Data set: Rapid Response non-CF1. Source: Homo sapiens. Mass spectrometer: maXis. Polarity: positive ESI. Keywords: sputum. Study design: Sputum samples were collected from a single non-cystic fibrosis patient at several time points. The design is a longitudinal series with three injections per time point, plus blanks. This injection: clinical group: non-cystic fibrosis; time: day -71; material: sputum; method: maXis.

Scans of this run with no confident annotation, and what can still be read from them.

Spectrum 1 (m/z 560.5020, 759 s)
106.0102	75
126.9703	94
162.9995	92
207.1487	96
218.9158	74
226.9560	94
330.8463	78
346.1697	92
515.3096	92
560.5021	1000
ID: Ion formula C34H67NNaO3+; adduct and structure open. Another ion of the same compound would help confirm this.

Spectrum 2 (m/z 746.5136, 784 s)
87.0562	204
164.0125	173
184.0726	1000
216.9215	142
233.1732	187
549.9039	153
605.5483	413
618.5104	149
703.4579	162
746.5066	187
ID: Tentative composition C43H73NO7P+.

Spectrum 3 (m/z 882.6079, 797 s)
184.0744	187
283.0190	372
294.9014	124
306.8893	122
603.5348	254 C39H71O4+
604.5402	284 C35H75NO4P+
605.5482	1000 C39H73O4+
606.5474	435 C38H72NO4+
878.4999	128
879.5078	145
ID: Tentative composition C45H89NO13P+. Estimated probability 0.58.
